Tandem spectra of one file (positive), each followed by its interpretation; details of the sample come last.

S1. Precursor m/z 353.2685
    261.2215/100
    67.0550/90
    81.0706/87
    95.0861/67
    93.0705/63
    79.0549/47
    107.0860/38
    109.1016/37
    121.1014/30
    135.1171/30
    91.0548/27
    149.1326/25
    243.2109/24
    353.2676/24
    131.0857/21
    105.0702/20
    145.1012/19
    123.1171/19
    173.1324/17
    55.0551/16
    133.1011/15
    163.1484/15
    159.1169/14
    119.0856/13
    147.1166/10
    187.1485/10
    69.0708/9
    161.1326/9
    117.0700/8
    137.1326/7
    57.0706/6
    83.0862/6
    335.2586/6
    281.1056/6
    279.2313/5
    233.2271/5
Tentatively the lipid MG 18:3 (C21H36O4, [M+H]+). Confidence 0.57. Energy setting: 27.5.
Peak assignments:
  353.2676 = C21H37O4+ (precursor)
  335.2586 = C21H35O3+ loss of H2O
  279.2313 = C18H31O2+ loss of C3H6O2
  261.2215 = C18H29O+ loss of C3H8O3
  243.2109 = C18H27+ loss of C3H10O4
  233.2271 = C17H29+ loss of C4H8O4
  187.1485 = C14H19+ loss of C7H18O4
  173.1324 = C13H17+ loss of C8H20O4
  163.1484 = C12H19+ loss of C9H18O4
  161.1326 = C12H17+ loss of C9H20O4
  159.1169 = C12H15+ loss of C9H22O4
  149.1326 = C11H17+
  147.1166 = C11H15+
  145.1012 = C11H13+
  137.1326 = C10H17+
  135.1171 = C10H15+
  133.1011 = C10H13+
  131.0857 = C10H11+
  123.1171 = C9H15+
  121.1014 = C9H13+
  119.0856 = C9H11+
  117.0700 = C9H9+
  109.1016 = C8H13+
  107.0860 = C8H11+
  105.0702 = C8H9+
  95.0861 = C7H11+
  93.0705 = C7H9+
  91.0548 = C7H7+
  83.0862 = C6H11+
  81.0706 = C6H9+
  79.0549 = C6H7+
  69.0708 = C5H9+
  67.0550 = C5H7+
  57.0706 = C4H9+
  55.0551 = C4H7+

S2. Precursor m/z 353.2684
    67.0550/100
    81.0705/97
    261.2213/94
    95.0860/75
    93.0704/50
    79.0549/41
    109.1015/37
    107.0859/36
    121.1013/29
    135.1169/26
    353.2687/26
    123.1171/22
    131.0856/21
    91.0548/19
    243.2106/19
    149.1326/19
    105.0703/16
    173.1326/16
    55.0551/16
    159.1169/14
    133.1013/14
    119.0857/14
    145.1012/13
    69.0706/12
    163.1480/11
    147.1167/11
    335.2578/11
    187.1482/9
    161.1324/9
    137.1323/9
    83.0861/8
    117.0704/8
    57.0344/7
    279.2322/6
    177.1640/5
Tentatively the lipid MG 18:3 (C21H36O4, [M+H]+). Confidence 0.57. Energy setting: 27.5.
Peak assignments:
  353.2687 = C21H37O4+ (precursor)
  335.2578 = C21H35O3+ loss of H2O
  279.2322 = C18H31O2+ loss of C3H6O2
  261.2213 = C18H29O+ loss of C3H8O3
  243.2106 = C18H27+ loss of C3H10O4
  187.1482 = C14H19+ loss of C7H18O4
  177.1640 = C13H21+ loss of C8H16O4
  173.1326 = C13H17+ loss of C8H20O4
  163.1480 = C12H19+ loss of C9H18O4
  161.1324 = C12H17+ loss of C9H20O4
  159.1169 = C12H15+ loss of C9H22O4
  149.1326 = C11H17+
  147.1167 = C11H15+
  145.1012 = C11H13+
  137.1323 = C10H17+
  135.1169 = C10H15+
  133.1013 = C10H13+
  131.0856 = C10H11+
  123.1171 = C9H15+
  121.1013 = C9H13+
  119.0857 = C9H11+
  117.0704 = C9H9+
  109.1015 = C8H13+
  107.0859 = C8H11+
  105.0703 = C8H9+
  95.0860 = C7H11+
  93.0704 = C7H9+
  91.0548 = C7H7+
  83.0861 = C6H11+
  81.0705 = C6H9+
  79.0549 = C6H7+
  69.0706 = C5H9+
  67.0550 = C5H7+
  57.0344 = C3H5O+
  55.0551 = C4H7+

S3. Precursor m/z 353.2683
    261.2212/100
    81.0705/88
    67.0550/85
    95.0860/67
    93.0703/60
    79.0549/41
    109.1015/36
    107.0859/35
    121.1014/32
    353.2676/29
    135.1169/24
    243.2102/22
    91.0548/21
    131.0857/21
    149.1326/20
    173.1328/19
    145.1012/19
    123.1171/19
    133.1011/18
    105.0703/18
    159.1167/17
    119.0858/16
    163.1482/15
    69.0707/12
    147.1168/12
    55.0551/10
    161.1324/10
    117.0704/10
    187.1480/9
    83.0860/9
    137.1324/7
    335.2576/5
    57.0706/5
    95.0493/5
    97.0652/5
Tentatively the lipid MG 18:3 (C21H36O4, [M+H]+). Confidence 0.57. Energy setting: 27.5.
Peak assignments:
  353.2676 = C21H37O4+ (precursor)
  335.2576 = C21H35O3+ loss of H2O
  261.2212 = C18H29O+ loss of C3H8O3
  243.2102 = C18H27+ loss of C3H10O4
  187.1480 = C14H19+ loss of C7H18O4
  173.1328 = C13H17+ loss of C8H20O4
  163.1482 = C12H19+ loss of C9H18O4
  161.1324 = C12H17+ loss of C9H20O4
  159.1167 = C12H15+ loss of C9H22O4
  149.1326 = C11H17+
  147.1168 = C11H15+
  145.1012 = C11H13+
  137.1324 = C10H17+
  135.1169 = C10H15+
  133.1011 = C10H13+
  131.0857 = C10H11+
  123.1171 = C9H15+
  121.1014 = C9H13+
  119.0858 = C9H11+
  117.0704 = C9H9+
  109.1015 = C8H13+
  107.0859 = C8H11+
  105.0703 = C8H9+
  97.0652 = C6H9O+
  95.0860 = C7H11+
  95.0493 = C6H7O+
  93.0703 = C7H9+
  91.0548 = C7H7+
  83.0860 = C6H11+
  81.0705 = C6H9+
  79.0549 = C6H7+
  69.0707 = C5H9+
  67.0550 = C5H7+
  57.0706 = C4H9+
  55.0551 = C4H7+

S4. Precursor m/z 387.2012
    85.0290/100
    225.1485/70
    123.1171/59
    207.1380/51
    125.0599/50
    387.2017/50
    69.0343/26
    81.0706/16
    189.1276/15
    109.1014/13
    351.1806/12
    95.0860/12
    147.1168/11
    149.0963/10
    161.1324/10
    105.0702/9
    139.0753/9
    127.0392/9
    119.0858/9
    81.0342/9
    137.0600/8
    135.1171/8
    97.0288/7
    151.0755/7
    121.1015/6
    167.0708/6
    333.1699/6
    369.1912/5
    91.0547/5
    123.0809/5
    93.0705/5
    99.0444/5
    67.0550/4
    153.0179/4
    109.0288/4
Likely formula C19H30O8 ([M+H]+, ion C19H31O8+). Confidence 0.81. Energy setting: 27.5.
Possible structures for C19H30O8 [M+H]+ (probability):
  CC(=O)C=C(O)C1=C(C)CC(OC2OC(CO)C(O)C(O)C2O)CC1(C)C, p=0.16
  CC(=O)C=CC12OC1(C)CC(OC1OC(CO)C(O)C(O)C1O)CC2(C)C, p=0.04
  not listed, p=0.80
Peak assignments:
  387.2017 = C19H31O8+ (precursor)
  369.1912 = C19H29O7+ loss of H2O
  351.1806 = C19H27O6+ loss of 2 H2O
  333.1699 = C19H25O5+ loss of 3 H2O
  225.1485 = C13H21O3+ loss of C6H10O5
  207.1380 = C13H19O2+ loss of C6H12O6
  189.1276 = C13H17O+ loss of C6H14O7
  167.0708 = C9H11O3+
  161.1324 = C12H17+
  153.0179 = C7H5O4+
  151.0755 = C9H11O2+
  149.0963 = C10H13O+
  147.1168 = C11H15+
  139.0753 = C8H11O2+
  137.0600 = C8H9O2+
  135.1171 = C10H15+
  127.0392 = C6H7O3+
  125.0599 = C7H9O2+
  123.1171 = C9H15+
  123.0809 = C8H11O+
  121.1015 = C9H13+
  119.0858 = C9H11+
  109.1014 = C8H13+
  109.0288 = C6H5O2+
  105.0702 = C8H9+
  99.0444 = C5H7O2+
  97.0288 = C5H5O2+
  95.0860 = C7H11+
  93.0705 = C7H9+
  91.0547 = C7H7+
  85.0290 = C4H5O2+
  81.0706 = C6H9+
  81.0342 = C5H5O+
  69.0343 = C4H5O+
  67.0550 = C5H7+

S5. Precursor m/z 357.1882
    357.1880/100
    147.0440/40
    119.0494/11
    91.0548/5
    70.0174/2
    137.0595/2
Ranked ion formulas (unconfirmed): C22H29O2S+ (score 0.49, explains 61%); C16H30NaO7+ (score 0.32, explains 61%). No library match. Energy setting: 27.5.

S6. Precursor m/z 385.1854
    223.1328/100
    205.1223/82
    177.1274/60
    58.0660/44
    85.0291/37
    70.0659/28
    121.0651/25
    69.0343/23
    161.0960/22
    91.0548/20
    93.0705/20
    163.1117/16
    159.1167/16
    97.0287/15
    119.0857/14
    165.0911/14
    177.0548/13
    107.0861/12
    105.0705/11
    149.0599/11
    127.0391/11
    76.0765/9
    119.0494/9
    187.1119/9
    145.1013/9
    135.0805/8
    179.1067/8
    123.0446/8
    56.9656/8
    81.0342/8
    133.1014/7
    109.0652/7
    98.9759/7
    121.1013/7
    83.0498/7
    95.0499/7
Precursor loses C6H10O5 to 223.1328, C6H12O6 to 205.1223. Fragments with one fitting formula: 165.0911 C10H13O2+, 163.1117 C11H15O+, 159.1167 C12H15+, 145.1013 C11H13+, 135.0805 C9H11O+, 133.1014 C10H13+, 127.0391 C6H7O3+, 121.1013 C9H13+, 121.0651 C8H9O+, 119.0857 C9H11+, 109.0652 C7H9O+, 97.0287 C5H5O2+. No formula scored well. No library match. Energy setting: 27.5.

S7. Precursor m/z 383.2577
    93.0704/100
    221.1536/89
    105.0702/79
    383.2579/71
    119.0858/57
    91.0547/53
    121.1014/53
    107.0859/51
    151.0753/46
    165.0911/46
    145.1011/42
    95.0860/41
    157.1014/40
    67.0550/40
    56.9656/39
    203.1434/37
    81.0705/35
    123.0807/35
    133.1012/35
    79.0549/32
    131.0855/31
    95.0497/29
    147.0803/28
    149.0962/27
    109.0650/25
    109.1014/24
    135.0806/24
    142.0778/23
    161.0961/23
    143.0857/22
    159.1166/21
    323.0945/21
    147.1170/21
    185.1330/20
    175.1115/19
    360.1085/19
Likely formula C25H34O3 ([M+H]+, ion C25H35O3+). Class: Prenol lipids. Confidence 0.74. Energy setting: 27.5.
Possible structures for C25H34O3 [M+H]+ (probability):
  5,6-epoxy-3-hydroxy-5,6-dihydro-12'-apo-beta-caroten-12'-al, CC(C=O)=CC=CC=C(C)C=CC=C(C)C=CC12OC1(C)CC(O)CC2(C)C, p=0.25
  CC(C=O)=CC=CC=C(C)C=CC=C(C)C=C=C1C(C)(C)CC(O)CC1(C)O, p=0.04
  CC(C=CC=C(C)C=CC1=C(C)C(=O)C(O)CC1(C)C)=CC=CC=C(C)CO (in silico), p=0.03
  not listed, p=0.68
Peak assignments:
  383.2579 = C25H35O3+ (precursor)
  221.1536 = C14H21O2+ loss of C11H14O
  203.1434 = C14H19O+ loss of C11H16O2
  185.1330 = C14H17+ loss of C11H18O3
  175.1115 = C12H15O+
  165.0911 = C10H13O2+
  161.0961 = C11H13O+
  159.1166 = C12H15+
  157.1014 = C12H13+
  151.0753 = C9H11O2+
  149.0962 = C10H13O+
  147.1170 = C11H15+
  147.0803 = C10H11O+
  145.1011 = C11H13+
  143.0857 = C11H11+
  142.0778 = C11H10+•
  135.0806 = C9H11O+
  133.1012 = C10H13+
  131.0855 = C10H11+
  123.0807 = C8H11O+
  121.1014 = C9H13+
  119.0858 = C9H11+
  109.1014 = C8H13+
  109.0650 = C7H9O+
  107.0859 = C8H11+
  105.0702 = C8H9+
  95.0860 = C7H11+
  95.0497 = C6H7O+
  93.0704 = C7H9+
  91.0547 = C7H7+
  81.0705 = C6H9+
  79.0549 = C6H7+
  67.0550 = C5H7+

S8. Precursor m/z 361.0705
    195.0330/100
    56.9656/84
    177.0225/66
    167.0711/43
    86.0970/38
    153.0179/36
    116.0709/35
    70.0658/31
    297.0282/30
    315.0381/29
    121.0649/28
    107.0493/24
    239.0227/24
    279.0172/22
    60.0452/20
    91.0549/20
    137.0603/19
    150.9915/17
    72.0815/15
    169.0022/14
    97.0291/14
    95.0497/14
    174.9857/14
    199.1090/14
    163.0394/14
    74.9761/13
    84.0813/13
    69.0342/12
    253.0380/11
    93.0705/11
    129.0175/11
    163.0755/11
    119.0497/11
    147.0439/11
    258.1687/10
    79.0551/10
Fragments with one fitting formula: 121.0649 C8H9O+, 116.0709 C5H10NO2+, 107.0493 C7H7O+. No formula scored well. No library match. Energy setting: 27.5.

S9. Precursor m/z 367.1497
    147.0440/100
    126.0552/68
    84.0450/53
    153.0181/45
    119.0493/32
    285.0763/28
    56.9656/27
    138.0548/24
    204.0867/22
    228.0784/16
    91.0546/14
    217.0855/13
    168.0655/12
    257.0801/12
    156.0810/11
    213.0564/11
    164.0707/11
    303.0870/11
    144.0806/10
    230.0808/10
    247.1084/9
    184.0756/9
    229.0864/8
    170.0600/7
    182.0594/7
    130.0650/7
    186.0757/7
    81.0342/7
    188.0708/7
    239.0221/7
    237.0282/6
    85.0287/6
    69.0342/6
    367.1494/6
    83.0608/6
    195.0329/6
Tentative composition C17H23N2O7+. Confidence 0.57. Energy setting: 27.5.
Peak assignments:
  367.1494 = C17H23N2O7+ (precursor)
  303.0870 = C16H15O6+ loss of CH8N2O
  285.0763 = C16H13O5+ loss of CH10N2O2
  257.0801 = C15H13O4+ loss of C2H10N2O3
  247.1084 = C13H15N2O3+ loss of C4H8O4
  230.0808 = C13H12NO3+ loss of C4H11NO4
  229.0864 = C14H13O3+ loss of C3H10N2O4
  228.0784 = C14H12O3+•
  217.0855 = C13H13O3+ loss of C4H10N2O4
  204.0867 = C8H14NO5+ loss of C9H9NO2
  188.0708 = C11H10NO2+ loss of C6H13NO5
  186.0757 = C8H12NO4+ loss of C9H11NO3
  184.0756 = C12H10NO+ loss of C5H13NO6
  182.0594 = C12H8NO+ loss of C5H15NO6
  170.0600 = C11H8NO+ loss of C6H15NO6
  168.0655 = C8H10NO3+ loss of C9H13NO4
  164.0707 = C9H10NO2+
  156.0810 = C11H10N+
  153.0181 = C7H5O4+
  147.0440 = C9H7O2+
  144.0806 = C10H10N+
  138.0548 = C7H8NO2+
  130.0650 = C9H8N+
  126.0552 = C6H8NO2+
  119.0493 = C8H7O+
  91.0546 = C7H7+
  85.0287 = C4H5O2+
  84.0450 = C4H6NO+
  83.0608 = C4H7N2+
  81.0342 = C5H5O+
  69.0342 = C4H5O+

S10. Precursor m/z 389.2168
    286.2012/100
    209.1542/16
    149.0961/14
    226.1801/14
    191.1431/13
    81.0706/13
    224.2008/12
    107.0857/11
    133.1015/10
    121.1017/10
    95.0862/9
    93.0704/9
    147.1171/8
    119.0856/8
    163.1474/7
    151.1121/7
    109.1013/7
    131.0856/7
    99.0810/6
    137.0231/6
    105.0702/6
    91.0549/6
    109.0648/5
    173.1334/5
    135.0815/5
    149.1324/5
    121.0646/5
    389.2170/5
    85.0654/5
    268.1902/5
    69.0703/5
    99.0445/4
Precursor loses C6H12O6 to 209.1542. Fragments with one fitting formula: 151.1121 C10H15O+, 149.0961 C10H13O+, 147.1171 C11H15+, 133.1015 C10H13+, 131.0856 C10H11+, 119.0856 C9H11+, 109.1013 C8H13+, 109.0648 C7H9O+, 107.0857 C8H11+, 105.0702 C8H9+, 93.0704 C7H9+. No formula scored well. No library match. Energy setting: 27.5.

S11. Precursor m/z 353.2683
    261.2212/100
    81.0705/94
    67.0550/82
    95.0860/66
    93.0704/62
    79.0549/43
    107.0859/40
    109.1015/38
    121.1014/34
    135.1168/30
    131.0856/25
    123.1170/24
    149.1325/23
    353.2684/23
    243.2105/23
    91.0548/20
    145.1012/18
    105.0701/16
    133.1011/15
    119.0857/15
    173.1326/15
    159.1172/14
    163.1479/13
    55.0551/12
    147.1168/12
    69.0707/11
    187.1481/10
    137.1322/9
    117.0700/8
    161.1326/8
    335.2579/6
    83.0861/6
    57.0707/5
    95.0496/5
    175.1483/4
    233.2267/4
Tentatively the lipid MG 18:3 (C21H36O4, [M+H]+). Confidence 0.57. Energy setting: 27.5.
Peak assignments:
  353.2684 = C21H37O4+ (precursor)
  335.2579 = C21H35O3+ loss of H2O
  261.2212 = C18H29O+ loss of C3H8O3
  243.2105 = C18H27+ loss of C3H10O4
  233.2267 = C17H29+ loss of C4H8O4
  187.1481 = C14H19+ loss of C7H18O4
  175.1483 = C13H19+ loss of C8H18O4
  173.1326 = C13H17+ loss of C8H20O4
  163.1479 = C12H19+ loss of C9H18O4
  161.1326 = C12H17+ loss of C9H20O4
  159.1172 = C12H15+ loss of C9H22O4
  149.1325 = C11H17+
  147.1168 = C11H15+
  145.1012 = C11H13+
  137.1322 = C10H17+
  135.1168 = C10H15+
  133.1011 = C10H13+
  131.0856 = C10H11+
  123.1170 = C9H15+
  121.1014 = C9H13+
  119.0857 = C9H11+
  117.0700 = C9H9+
  109.1015 = C8H13+
  107.0859 = C8H11+
  105.0701 = C8H9+
  95.0860 = C7H11+
  95.0496 = C6H7O+
  93.0704 = C7H9+
  91.0548 = C7H7+
  83.0861 = C6H11+
  81.0705 = C6H9+
  79.0549 = C6H7+
  69.0707 = C5H9+
  67.0550 = C5H7+
  57.0707 = C4H9+
  55.0551 = C4H7+

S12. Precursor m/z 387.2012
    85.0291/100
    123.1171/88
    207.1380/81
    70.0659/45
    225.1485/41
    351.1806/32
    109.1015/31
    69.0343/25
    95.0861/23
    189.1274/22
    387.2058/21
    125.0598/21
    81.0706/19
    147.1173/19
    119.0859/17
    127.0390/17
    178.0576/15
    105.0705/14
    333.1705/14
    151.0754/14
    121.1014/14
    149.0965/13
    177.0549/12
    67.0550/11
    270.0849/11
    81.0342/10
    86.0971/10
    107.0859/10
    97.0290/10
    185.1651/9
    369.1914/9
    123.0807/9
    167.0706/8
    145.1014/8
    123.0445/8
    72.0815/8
Precursor loses 2 H2O to 351.1806, 3 H2O to 333.1705, C6H10O5 to 225.1485, C6H12O6 to 207.1380. Fragments with one fitting formula: 167.0706 C9H11O3+, 151.0754 C9H11O2+, 149.0965 C10H13O+, 147.1173 C11H15+, 145.1014 C11H13+, 127.0390 C6H7O3+, 125.0598 C7H9O2+, 123.1171 C9H15+, 123.0807 C8H11O+, 121.1014 C9H13+, 119.0859 C9H11+, 109.1015 C8H13+, 107.0859 C8H11+. No formula scored well. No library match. Energy setting: 27.5.

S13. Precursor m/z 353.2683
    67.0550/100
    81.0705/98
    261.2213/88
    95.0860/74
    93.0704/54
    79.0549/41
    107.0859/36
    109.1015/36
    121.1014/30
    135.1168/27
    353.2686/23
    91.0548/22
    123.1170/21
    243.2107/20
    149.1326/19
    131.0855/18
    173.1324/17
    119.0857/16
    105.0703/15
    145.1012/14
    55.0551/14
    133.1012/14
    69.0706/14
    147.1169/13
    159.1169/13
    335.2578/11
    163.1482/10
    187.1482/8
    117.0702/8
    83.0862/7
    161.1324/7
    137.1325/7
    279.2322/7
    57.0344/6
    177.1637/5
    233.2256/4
Tentatively the lipid MG 18:3 (C21H36O4, [M+H]+). Confidence 0.57. Energy setting: 27.5.
Peak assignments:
  353.2686 = C21H37O4+ (precursor)
  335.2578 = C21H35O3+ loss of H2O
  279.2322 = C18H31O2+ loss of C3H6O2
  261.2213 = C18H29O+ loss of C3H8O3
  243.2107 = C18H27+ loss of C3H10O4
  233.2256 = C17H29+ loss of C4H8O4
  187.1482 = C14H19+ loss of C7H18O4
  177.1637 = C13H21+ loss of C8H16O4
  173.1324 = C13H17+ loss of C8H20O4
  163.1482 = C12H19+ loss of C9H18O4
  161.1324 = C12H17+ loss of C9H20O4
  159.1169 = C12H15+ loss of C9H22O4
  149.1326 = C11H17+
  147.1169 = C11H15+
  145.1012 = C11H13+
  137.1325 = C10H17+
  135.1168 = C10H15+
  133.1012 = C10H13+
  131.0855 = C10H11+
  123.1170 = C9H15+
  121.1014 = C9H13+
  119.0857 = C9H11+
  117.0702 = C9H9+
  109.1015 = C8H13+
  107.0859 = C8H11+
  105.0703 = C8H9+
  95.0860 = C7H11+
  93.0704 = C7H9+
  91.0548 = C7H7+
  83.0862 = C6H11+
  81.0705 = C6H9+
  79.0549 = C6H7+
  69.0706 = C5H9+
  67.0550 = C5H7+
  57.0344 = C3H5O+
  55.0551 = C4H7+

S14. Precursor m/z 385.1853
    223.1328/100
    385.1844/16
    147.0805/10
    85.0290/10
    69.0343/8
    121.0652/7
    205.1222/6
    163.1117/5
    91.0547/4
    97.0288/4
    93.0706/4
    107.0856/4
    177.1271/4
Likely formula C19H28O8 ([M+H]+, ion C19H29O8+). Confidence 0.78. Energy setting: 27.5.
Peak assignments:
  385.1844 = C19H29O8+ (precursor)
  223.1328 = C13H19O3+ loss of C6H10O5
  205.1222 = C13H17O2+ loss of C6H12O6
  177.1271 = C12H17O+
  163.1117 = C11H15O+
  147.0805 = C10H11O+
  121.0652 = C8H9O+
  107.0856 = C8H11+
  97.0288 = C5H5O2+
  93.0706 = C7H9+
  91.0547 = C7H7+
  85.0290 = C4H5O2+
  69.0343 = C4H5O+

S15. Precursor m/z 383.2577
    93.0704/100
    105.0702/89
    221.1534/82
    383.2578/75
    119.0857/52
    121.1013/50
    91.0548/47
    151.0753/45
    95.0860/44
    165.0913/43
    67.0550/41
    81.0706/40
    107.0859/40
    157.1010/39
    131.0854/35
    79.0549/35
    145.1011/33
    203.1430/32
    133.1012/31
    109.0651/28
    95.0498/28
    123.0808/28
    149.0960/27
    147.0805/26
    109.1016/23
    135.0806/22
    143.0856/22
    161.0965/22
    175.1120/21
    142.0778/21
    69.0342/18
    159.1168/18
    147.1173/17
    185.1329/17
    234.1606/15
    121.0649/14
Likely formula C25H34O3 ([M+H]+, ion C25H35O3+). Class: Prenol lipids. Confidence 0.74. Energy setting: 27.5.
Possible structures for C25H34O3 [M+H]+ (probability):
  5,6-epoxy-3-hydroxy-5,6-dihydro-12'-apo-beta-caroten-12'-al, CC(C=O)=CC=CC=C(C)C=CC=C(C)C=CC12OC1(C)CC(O)CC2(C)C, p=0.25
  CC(C=O)=CC=CC=C(C)C=CC=C(C)C=C=C1C(C)(C)CC(O)CC1(C)O, p=0.04
  CC(C=CC=C(C)C=CC1=C(C)C(=O)C(O)CC1(C)C)=CC=CC=C(C)CO (in silico), p=0.03
  not listed, p=0.68
Peak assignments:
  383.2578 = C25H35O3+ (precursor)
  234.1606 = C15H22O2+•
  221.1534 = C14H21O2+ loss of C11H14O
  203.1430 = C14H19O+ loss of C11H16O2
  185.1329 = C14H17+ loss of C11H18O3
  175.1120 = C12H15O+
  165.0913 = C10H13O2+
  161.0965 = C11H13O+
  159.1168 = C12H15+
  157.1010 = C12H13+
  151.0753 = C9H11O2+
  149.0960 = C10H13O+
  147.1173 = C11H15+
  147.0805 = C10H11O+
  145.1011 = C11H13+
  143.0856 = C11H11+
  142.0778 = C11H10+•
  135.0806 = C9H11O+
  133.1012 = C10H13+
  131.0854 = C10H11+
  123.0808 = C8H11O+
  121.1013 = C9H13+
  121.0649 = C8H9O+
  119.0857 = C9H11+
  109.1016 = C8H13+
  109.0651 = C7H9O+
  107.0859 = C8H11+
  105.0702 = C8H9+
  95.0860 = C7H11+
  95.0498 = C6H7O+
  93.0704 = C7H9+
  91.0548 = C7H7+
  81.0706 = C6H9+
  79.0549 = C6H7+
  69.0342 = C4H5O+
  67.0550 = C5H7+

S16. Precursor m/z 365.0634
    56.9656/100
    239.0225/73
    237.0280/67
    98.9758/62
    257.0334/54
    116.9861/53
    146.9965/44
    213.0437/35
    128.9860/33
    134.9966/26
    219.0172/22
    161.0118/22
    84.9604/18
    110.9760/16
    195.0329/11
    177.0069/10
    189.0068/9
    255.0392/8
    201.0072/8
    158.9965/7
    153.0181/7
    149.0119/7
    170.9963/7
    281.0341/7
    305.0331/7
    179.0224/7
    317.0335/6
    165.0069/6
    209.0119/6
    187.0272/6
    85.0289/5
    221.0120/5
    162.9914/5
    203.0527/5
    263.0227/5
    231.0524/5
Likely calcium adduct ion: CaC11H19NO10+. Confidence 0.67. Energy setting: 27.5.

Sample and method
Species named by the depositors: Cheniella glauca
Acquired on: Q Exactive
Study: Reference metabolome of Cheniella glauca, several tissues, redundant spectra removed
